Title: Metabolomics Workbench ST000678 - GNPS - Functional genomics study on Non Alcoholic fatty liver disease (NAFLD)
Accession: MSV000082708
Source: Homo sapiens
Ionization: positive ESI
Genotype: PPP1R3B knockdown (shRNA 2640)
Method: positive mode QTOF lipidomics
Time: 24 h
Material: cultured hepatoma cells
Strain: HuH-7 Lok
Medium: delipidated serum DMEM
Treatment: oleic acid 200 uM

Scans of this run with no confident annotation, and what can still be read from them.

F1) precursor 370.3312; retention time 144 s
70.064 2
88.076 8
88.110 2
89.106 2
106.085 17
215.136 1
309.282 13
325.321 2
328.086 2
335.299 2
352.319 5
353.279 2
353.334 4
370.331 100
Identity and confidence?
Tentative composition C22H44NO3+. This scan alone may not settle the call.
Annotated peaks: 370.331 C22H44NO3+ precursor | 352.319 C22H42NO2+ loss of H2O | 106.085 C4H12NO2+ | 88.076 C4H10NO+ | 70.064 C4H8N+

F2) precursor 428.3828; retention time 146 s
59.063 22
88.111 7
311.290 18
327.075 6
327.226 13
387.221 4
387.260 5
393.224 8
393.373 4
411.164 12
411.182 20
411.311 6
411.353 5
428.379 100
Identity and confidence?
Low-mass fragments fit 88.111 C5H14N+. Formula: undetermined. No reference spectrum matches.

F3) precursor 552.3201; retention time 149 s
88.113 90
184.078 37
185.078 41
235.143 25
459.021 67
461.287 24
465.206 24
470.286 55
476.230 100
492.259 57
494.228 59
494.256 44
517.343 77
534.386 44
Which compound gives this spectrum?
Low-mass fragments fit 88.113 C5H14N+. Formula: undetermined. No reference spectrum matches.

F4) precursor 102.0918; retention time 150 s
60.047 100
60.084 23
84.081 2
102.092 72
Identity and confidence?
Tentative composition C5H12NO+.

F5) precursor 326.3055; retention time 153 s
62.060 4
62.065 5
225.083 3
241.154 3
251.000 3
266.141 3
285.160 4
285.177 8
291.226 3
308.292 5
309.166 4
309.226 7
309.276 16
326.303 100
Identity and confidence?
Likely formula C20H39NO2 ([M+H]+, ion C20H40NO2+).

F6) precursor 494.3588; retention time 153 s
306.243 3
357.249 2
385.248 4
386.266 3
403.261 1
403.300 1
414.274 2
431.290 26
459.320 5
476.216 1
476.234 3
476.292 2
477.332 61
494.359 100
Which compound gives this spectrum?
Tentative composition C27H48N3O5+.
Annotated peaks: 494.359 C27H48N3O5+ precursor | 477.332 C27H45N2O5+ loss of NH3 | 459.320 C27H43N2O4+ loss of H2O + NH3 | 431.290 C25H39N2O4+ loss of C2H9NO | 414.274 C24H36N3O3+ loss of C3H12O2 | 386.266 C19H36N3O5+ | 306.243 C19H32NO2+

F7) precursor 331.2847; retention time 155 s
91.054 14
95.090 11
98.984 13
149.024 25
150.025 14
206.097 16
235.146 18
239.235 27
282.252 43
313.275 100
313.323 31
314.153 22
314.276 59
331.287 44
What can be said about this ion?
Tentatively the lipid MG 16:0 (C19H38O4, [M+H]+).

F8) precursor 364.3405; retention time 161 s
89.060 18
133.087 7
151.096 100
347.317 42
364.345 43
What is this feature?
Likely 2-[2-(2-tetradecoxyethoxy)ethoxy]ethanol, CCCCCCCCCCCCCCOCCOCCOCCO or a close isomer (C20H42O4, [M+NH4]+). Class: Organooxygen compounds.
Annotated peaks: 364.345 C20H46NO4+ precursor | 347.317 C20H43O4+ loss of NH3 | 151.096 C6H15O4+
Candidates for C20H42O4 [M+NH4]+, with the chance of each: 2-[2-(2-tetradecoxyethoxy)ethoxy]ethanol, CCCCCCCCCCCCCCOCCOCCOCCO 0.72 | not listed 0.28

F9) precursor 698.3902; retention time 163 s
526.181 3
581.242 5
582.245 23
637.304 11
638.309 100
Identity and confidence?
Candidate ion formulas, none certain: C39H56NO10+, score 0.17. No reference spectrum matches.

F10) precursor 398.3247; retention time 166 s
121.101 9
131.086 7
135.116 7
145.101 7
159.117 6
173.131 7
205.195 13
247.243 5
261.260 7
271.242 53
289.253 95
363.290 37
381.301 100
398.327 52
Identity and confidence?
Likely formula C23H40O4 ([M+NH4]+, ion C23H44NO4+). Class: Glycerolipids.
Annotated peaks: 398.327 C23H44NO4+ precursor | 381.301 C23H41O4+ loss of NH3 | 363.290 C23H39O3+ loss of H2O + NH3 | 289.253 C20H33O+ | 271.242 C20H31+ | 247.243 C18H31+ | 205.195 C15H25+ | 173.131 C13H17+ | 159.117 C12H15+ | 145.101 C11H13+ | 135.116 C10H15+ | 131.086 C10H11+ | 121.101 C9H13+

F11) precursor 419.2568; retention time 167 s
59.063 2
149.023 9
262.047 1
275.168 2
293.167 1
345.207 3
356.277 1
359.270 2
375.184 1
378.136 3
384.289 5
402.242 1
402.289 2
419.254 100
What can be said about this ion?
Formula: undetermined. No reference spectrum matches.

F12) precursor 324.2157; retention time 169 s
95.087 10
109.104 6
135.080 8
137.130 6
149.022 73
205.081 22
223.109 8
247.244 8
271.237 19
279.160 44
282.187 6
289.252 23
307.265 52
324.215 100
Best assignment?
Likely formula C18H26O4 ([M+NH4]+, ion C18H30NO4+).

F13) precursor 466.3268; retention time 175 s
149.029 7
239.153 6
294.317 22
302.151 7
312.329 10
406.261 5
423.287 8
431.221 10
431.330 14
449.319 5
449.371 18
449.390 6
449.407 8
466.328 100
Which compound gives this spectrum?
The ion is C23H49NO6P+. This scan alone may not settle the call.

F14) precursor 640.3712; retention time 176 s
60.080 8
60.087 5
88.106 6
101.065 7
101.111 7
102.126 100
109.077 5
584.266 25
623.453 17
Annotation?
Low-mass fragments fit 109.077 C6H9N2+, 60.080 C3H10N+. Formula: undetermined. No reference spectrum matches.

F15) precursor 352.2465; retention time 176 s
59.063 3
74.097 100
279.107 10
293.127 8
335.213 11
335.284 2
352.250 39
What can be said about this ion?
Low-mass fragments fit 74.097 C4H12N+. Candidate ion formulas, none certain: C20H34NO4+, score 0.25. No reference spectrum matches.

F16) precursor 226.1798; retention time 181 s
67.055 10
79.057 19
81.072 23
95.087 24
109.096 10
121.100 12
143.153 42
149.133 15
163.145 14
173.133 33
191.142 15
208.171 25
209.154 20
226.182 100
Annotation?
Neutral losses: NH3 to 209.154, H2O + NH3 to 191.142. Low-mass fragments fit 149.133 C11H17+, 67.055 C5H7+. Formula: undetermined. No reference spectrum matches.

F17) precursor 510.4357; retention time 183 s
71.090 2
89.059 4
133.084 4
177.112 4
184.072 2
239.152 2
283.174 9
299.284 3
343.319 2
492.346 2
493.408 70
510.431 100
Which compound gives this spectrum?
Neutral losses: NH3 to 493.408. Low-mass fragments fit 89.059 C4H9O2+. Formula: undetermined. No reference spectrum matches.

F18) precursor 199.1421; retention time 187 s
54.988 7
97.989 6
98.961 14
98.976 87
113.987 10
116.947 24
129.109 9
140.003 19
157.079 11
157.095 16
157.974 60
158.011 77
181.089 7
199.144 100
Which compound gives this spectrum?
Neutral losses: C3H6 to 157.095. Formula: undetermined. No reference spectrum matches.

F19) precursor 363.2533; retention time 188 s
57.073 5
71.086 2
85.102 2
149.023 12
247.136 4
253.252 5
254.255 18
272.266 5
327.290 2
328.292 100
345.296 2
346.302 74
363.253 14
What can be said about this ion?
Tentative composition C22H35O4+. Much of the strong signal is not assigned to this ion.

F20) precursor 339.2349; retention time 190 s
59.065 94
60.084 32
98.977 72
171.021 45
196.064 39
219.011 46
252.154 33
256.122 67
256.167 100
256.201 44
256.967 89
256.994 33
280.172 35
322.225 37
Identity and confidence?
Formula: undetermined. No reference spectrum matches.

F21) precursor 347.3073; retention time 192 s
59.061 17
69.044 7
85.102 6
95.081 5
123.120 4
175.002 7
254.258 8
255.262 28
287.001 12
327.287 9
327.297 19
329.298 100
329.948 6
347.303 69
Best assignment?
Low-mass fragments fit 69.044 C3H5N2+, 59.061 C2H7N2+. Formula: undetermined. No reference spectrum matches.

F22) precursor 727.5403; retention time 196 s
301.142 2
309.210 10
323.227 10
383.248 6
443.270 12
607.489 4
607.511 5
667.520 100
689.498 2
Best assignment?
Neutral losses: C2H4O2 to 667.520. Candidate ion formulas, none certain: C38H81O8P2+, score 0.31. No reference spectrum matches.

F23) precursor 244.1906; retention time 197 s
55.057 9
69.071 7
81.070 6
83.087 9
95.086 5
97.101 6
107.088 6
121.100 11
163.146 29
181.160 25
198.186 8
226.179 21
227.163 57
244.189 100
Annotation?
The ion is C13H26NO3+. This scan alone may not settle the call.
Annotated peaks: 244.189 C13H26NO3+ precursor | 227.163 C13H23O3+ loss of NH3 | 226.179 C13H24NO2+ loss of H2O | 198.186 C12H24NO+ loss of CH2O2 | 97.101 C7H13+ | 95.086 C7H11+ | 81.070 C6H9+

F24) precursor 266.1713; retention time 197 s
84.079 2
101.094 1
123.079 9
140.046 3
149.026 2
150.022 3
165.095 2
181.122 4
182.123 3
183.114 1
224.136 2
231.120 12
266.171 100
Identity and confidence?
Tentative composition C13H25NNaO3+. Another ion of the same compound would help confirm this.

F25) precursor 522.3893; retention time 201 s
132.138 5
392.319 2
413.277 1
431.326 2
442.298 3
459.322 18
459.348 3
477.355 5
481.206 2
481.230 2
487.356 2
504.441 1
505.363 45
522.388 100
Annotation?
Tentative composition C29H52N3O5+.
Annotated peaks: 522.388 C29H52N3O5+ precursor | 505.363 C29H49N2O5+ loss of NH3 | 459.322 C27H43N2O4+ loss of C2H9NO | 431.326 C26H43N2O3+ loss of C3H9NO2 | 132.138 C7H18NO+

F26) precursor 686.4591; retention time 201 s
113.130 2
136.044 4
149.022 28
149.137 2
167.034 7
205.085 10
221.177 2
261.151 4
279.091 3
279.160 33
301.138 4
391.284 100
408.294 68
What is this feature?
Tentative composition C40H64NO8+. Another ion of the same compound would help confirm this.
Annotated peaks: 408.294 C20H42NO7+ | 391.284 C24H39O4+ | 279.160 C16H23O4+ | 205.085 C12H13O3+ | 167.034 C8H7O4+

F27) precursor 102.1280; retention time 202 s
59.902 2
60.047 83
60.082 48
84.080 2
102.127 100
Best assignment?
Tentative composition C6H16N+.

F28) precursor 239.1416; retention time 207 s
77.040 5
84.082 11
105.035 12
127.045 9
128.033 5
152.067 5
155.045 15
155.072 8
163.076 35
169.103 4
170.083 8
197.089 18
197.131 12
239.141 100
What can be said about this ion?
Neutral losses: C2H2O to 197.131. Formula: undetermined. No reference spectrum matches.

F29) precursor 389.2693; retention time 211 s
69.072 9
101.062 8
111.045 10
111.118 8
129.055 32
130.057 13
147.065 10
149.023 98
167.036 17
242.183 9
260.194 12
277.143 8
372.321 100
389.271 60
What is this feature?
Low-mass fragments fit 129.055 C6H9O3+, 111.045 C6H7O2+. Formula: undetermined. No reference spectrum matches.
